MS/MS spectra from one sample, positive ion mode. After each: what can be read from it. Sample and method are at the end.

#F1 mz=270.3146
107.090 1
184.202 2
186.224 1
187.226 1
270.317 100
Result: The ion is C18H40N+. This scan alone may not settle the call.

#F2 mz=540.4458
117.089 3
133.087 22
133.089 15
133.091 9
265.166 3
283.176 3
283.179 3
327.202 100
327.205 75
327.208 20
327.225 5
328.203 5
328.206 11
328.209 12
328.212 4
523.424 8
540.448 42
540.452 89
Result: Tentative composition C28H62NO8+.
Structure candidates for C28H58O8 [M+NH4]+, most likely first: CCCCCCCCCCCCCCOCCOCCOCCOCCOCCOCCOCCO, p=0.45; other, p=0.55
Fragment ions: 327.202: C14H31O8+; 523.424: C28H59O8+ (NH3 lost); 540.448: C28H62NO8+ (precursor); 540.452: C28H62NO8+ (precursor)

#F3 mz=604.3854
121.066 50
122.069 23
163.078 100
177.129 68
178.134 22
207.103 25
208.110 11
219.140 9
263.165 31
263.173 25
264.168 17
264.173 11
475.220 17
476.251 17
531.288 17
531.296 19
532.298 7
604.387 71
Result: Tentative composition C34H54NO8+.

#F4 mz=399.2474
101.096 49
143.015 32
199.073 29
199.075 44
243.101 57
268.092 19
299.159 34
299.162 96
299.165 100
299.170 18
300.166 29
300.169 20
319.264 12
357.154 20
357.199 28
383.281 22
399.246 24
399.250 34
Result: The ion is C18H40O7P+.

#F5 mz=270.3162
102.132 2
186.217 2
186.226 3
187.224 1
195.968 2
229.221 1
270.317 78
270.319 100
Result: Tentative composition C18H40N+. This scan alone may not settle the call.

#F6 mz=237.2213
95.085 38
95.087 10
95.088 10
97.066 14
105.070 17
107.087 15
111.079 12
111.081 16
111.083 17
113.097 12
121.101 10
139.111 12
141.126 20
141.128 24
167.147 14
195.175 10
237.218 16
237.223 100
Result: Tentative composition C16H29O+.
Fragment ions: 95.085: C7H11+ (C9H18O lost); 95.087: C7H11+ (C9H18O lost); 97.066: C6H9O+ (C10H20 lost); 105.070: C8H9+ (C8H20O lost); 107.087: C8H11+ (C8H18O lost); 111.079: C7H11O+ (C9H18 lost); 111.081: C7H11O+ (C9H18 lost); 113.097: C7H13O+ (C9H16 lost); 121.101: C9H13+ (C7H16O lost); 139.111: C9H15O+ (C7H14 lost); 141.126: C9H17O+ (C7H12 lost); 141.128: C9H17O+ (C7H12 lost); 195.175: C13H23O+ (C3H6 lost); 237.223: C16H29O+ (precursor)

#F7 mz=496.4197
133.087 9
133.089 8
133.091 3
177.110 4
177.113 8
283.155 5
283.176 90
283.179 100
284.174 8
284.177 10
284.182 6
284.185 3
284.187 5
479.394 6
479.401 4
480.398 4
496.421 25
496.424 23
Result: Tentative composition C26H58NO7+.

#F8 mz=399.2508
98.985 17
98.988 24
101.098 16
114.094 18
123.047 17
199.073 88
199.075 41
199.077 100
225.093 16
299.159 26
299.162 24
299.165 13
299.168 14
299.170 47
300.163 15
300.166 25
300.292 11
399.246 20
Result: Tentative composition C18H40O7P+. Some main peaks are unassigned, so the spectrum may be mixed.

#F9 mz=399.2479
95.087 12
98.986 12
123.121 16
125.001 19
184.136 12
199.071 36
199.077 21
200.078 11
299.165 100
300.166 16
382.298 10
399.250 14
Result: Tentative composition C18H40O7P+. Some main peaks are unassigned, so the spectrum may be mixed.

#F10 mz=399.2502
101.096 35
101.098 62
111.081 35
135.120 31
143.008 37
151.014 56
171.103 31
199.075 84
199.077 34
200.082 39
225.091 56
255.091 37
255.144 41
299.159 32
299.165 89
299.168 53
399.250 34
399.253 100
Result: Tentative composition C18H40O7P+.

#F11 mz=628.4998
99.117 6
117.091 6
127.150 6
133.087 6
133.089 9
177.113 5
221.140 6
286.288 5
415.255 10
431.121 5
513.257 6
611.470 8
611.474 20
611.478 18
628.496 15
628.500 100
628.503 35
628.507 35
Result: Tentative composition C32H70NO10+.
Fragment ions: 99.117: C7H15+; 117.091: C6H13O2+; 127.150: C9H19+; 177.113: C8H17O4+; 221.140: C10H21O5+; 415.255: C18H39O10+; 611.470: C32H67O10+ (NH3 lost); 611.474: C32H67O10+ (NH3 lost); 611.478: C32H67O10+ (NH3 lost); 628.496: C32H70NO10+ (precursor); 628.500: C32H70NO10+ (precursor); 628.503: C32H70NO10+ (precursor)

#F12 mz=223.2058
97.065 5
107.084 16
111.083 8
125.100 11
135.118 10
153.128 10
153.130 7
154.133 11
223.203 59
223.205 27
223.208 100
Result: The ion is C15H27O+. This scan alone may not settle the call.

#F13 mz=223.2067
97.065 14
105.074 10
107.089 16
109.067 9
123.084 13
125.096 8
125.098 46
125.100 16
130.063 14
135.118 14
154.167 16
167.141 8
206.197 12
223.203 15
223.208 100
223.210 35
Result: Tentative composition C15H27O+. This scan alone may not settle the call.

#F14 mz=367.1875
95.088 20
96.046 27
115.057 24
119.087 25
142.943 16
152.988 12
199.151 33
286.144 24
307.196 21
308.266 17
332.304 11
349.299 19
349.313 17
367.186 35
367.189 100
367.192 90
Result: Tentative composition C16H32O7P+. The call may need more than this one scan.

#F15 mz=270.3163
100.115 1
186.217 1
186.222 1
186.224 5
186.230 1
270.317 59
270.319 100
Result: Tentative composition C18H40N+. This scan alone may not settle the call.

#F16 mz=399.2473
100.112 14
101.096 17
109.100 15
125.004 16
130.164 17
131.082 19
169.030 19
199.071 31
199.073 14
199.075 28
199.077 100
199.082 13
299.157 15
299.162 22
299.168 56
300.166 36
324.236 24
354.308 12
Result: Tentative composition C18H40O7P+. Some main peaks are unassigned, so the spectrum may be mixed.

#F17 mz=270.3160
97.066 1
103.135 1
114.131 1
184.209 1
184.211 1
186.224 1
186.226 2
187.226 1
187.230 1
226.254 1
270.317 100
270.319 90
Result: Tentative composition C18H40N+.

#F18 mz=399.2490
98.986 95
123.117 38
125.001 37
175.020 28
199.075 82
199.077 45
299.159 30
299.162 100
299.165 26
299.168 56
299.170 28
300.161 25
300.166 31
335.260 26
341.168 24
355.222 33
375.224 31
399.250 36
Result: [M+H]+ of C18H39O7P; a weak lead is Tri(butoxyethyl)phosphate, CCCCOCCOP(=O)(OCCOCCCC)OCCOCCCC or something close to it.

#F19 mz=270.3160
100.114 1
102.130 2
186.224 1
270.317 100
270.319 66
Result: Tentative composition C18H40N+.

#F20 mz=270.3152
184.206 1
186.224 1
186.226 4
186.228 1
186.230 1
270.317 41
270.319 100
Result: Tentative composition C18H40N+.

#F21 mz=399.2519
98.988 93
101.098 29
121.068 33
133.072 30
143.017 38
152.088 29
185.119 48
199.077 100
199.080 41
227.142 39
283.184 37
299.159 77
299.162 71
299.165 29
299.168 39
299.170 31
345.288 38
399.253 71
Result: Tentative composition C18H40O7P+. Some main peaks are unassigned, so the spectrum may be mixed.

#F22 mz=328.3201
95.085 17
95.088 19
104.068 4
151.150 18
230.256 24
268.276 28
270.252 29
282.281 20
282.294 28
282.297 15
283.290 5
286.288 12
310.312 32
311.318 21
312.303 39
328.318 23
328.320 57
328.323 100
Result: Tentative composition C20H42NO2+.
Structure candidates for C20H41NO2 [M+H]+, most likely first: N,N-Dimethylsphingosine, CCCCCCCCCCCCCC=CC(O)C(CO)N(C)C, p=0.17; 6-(tetradecylamino)hexanoic acid, CCCCCCCCCCCCCCNCCCCCC(=O)O, p=0.03; other, p=0.80
Fragment ions: 95.085: C7H11+; 282.281: C18H36NO+ (C2H6O lost); 310.312: C20H40NO+ (H2O lost); 328.318: C20H42NO2+ (precursor); 328.320: C20H42NO2+ (precursor); 328.323: C20H42NO2+ (precursor)

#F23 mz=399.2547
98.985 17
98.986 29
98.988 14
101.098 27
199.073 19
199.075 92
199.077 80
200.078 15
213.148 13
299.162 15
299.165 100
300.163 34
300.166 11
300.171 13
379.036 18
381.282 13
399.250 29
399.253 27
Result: Tentative composition C18H40O7P+. This scan alone may not settle the call. Some main peaks are unassigned, so the spectrum may be mixed.

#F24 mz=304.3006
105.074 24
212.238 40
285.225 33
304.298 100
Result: Tentative composition C21H38N+.

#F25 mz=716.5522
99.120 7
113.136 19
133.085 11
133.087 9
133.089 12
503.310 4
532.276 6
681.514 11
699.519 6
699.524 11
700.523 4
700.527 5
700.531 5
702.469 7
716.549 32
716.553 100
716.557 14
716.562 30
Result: Tentative composition C36H78NO12+. The call may need more than this one scan.
Fragment ions: 503.310: C22H47O12+; 681.514: C36H73O11+ (H2O + NH3 lost); 699.519: C36H75O12+ (NH3 lost); 699.524: C36H75O12+ (NH3 lost); 700.523: C35H74NO12+ (CH4 lost); 716.549: C36H78NO12+ (precursor); 716.553: C36H78NO12+ (precursor); 716.557: C36H78NO12+ (precursor)

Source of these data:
MS platform: timsTOF fleX
Run type: blank
Method: timsTOF fleX
Study: TIMSCONVERT Raw Data LC-TIMS-MS/MS MALDI-TIMS-qTOF-DD MAALDI-TIMS-qTOF-IMS
Tags: timsconvert, penicillium, vibrio cholerae
